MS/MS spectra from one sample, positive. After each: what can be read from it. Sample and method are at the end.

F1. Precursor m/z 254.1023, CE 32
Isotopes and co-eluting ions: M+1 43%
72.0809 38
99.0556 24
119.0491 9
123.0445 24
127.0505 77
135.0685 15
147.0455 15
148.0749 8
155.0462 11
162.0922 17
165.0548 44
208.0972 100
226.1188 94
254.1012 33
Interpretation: Losses from the precursor: CH2O2 to 208.0972. By mass alone: 123.0445 C7H7O2+, 99.0556 C4H7N2O+, 72.0809 C4H10N+. Eluted at 2.2 min.

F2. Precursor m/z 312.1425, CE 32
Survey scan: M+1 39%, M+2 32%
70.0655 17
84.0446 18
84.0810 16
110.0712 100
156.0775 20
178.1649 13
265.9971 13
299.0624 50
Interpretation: By mass alone: 110.0712 C5H8N3+, 84.0810 C5H10N+, 84.0446 C4H6NO+, 70.0655 C4H8N+. Eluted at 2.7 min.

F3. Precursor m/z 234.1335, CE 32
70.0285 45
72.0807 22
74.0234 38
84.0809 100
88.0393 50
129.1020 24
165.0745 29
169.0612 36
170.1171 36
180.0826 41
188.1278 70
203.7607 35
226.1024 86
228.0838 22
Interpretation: C10H20NO5+; most likely C10H19NO5 as [M+H]+. No structure assigned. The spectrum may be mixed. Eluted at 2.3 min.

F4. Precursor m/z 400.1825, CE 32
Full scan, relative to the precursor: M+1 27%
72.0809 100 C4H10N+
84.0444 23 C4H6NO+
84.0810 11 C5H10N+
101.0709 24 C4H9N2O+
110.0713 9 C5H8N3+
129.1020 13 C6H13N2O+
145.0620 9
173.0546 13
226.1207 16
227.1047 8
244.1301 19 C10H18N3O4+
272.1242 17 C11H18N3O5+
355.1626 16 C15H23N4O6+ (loss of CH3NO)
400.1837 24 C16H26N5O7+ (precursor)
Interpretation: C16H26N5O7+; most likely C16H25N5O7 as [M+H]+. No structure assigned. Class: Carboxylic acids and derivatives. Eluted at 2.2 min.
Ranked candidates for C16H25N5O7 [M+H]+: 11% CC(C)C1NC(=O)CNC(=O)C(CC(=O)O)NC(=O)C(CCC(N)=O)NC1=O (in silico); 89% other

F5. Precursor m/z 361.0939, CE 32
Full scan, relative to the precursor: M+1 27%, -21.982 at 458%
70.0285 11 C3H4NO+
72.0810 3
84.0807 15 C5H10N+
86.0961 5 C5H12N+
129.1021 12 C6H13N2O+
149.0149 11 C5H6N2NaS+
208.0873 14
225.0500 3
226.1193 3
258.0303 16 C10H9N3NaO2S+
274.0256 100 C10H9N3NaO3S+ (loss of C4H9NO)
317.0999 6
343.1144 3
361.0952 37 C14H18N4NaO4S+ (precursor)
Interpretation: Ion formula probably C14H18N4NaO4S+. This ion alone may not settle the call. Eluted at 2.3 min.

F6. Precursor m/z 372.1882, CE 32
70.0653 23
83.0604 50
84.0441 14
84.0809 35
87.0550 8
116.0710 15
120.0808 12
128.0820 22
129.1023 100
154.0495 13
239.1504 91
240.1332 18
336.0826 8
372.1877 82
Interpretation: By mass alone: 129.1023 C6H13N2O+, 128.0820 C5H10N3O+, 120.0808 C8H10N+, 116.0710 C5H10NO2+, 87.0550 C3H7N2O+, 84.0809 C5H10N+, 84.0441 C4H6NO+, 83.0604 C4H7N2+, 70.0653 C4H8N+. The spectrum may be mixed. Eluted at 2.3 min.

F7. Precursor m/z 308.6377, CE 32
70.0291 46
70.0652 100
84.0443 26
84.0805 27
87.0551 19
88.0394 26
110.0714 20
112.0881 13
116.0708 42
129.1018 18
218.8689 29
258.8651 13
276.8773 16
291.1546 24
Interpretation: By mass alone: 88.0394 C3H6NO2+, 87.0551 C3H7N2O+, 84.0805 C5H10N+, 84.0443 C4H6NO+, 70.0652 C4H8N+, 70.0291 C3H4NO+. The spectrum may be mixed. Eluted at 2.3 min.

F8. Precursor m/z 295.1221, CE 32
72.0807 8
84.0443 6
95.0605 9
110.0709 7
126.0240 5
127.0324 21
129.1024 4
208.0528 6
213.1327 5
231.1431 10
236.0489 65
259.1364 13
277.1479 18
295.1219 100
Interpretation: Ranked ion formulas (unconfirmed): C13H19N4O2S+, score 0.08. Losses from the precursor: C3H9N to 236.0489. By mass alone: 129.1024 C6H13N2O+, 110.0709 C5H8N3+, 95.0605 C5H7N2+, 84.0443 C4H6NO+, 72.0807 C4H10N+. The spectrum may be mixed. Eluted at 2.3 min.

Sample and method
Species: Homo sapiens
MS platform: Thermo Q Exactive HF-X Orbitrap
Sample metadata: clinical group: normal semen quality; material: seminal plasma; birth outcome: Not-live birth; seminal quality: NSQ; chromatography: Reversed phase; Acquity UPLC HSS T3 C18 (100 x 2.1mm, 1.8um)
Dataset: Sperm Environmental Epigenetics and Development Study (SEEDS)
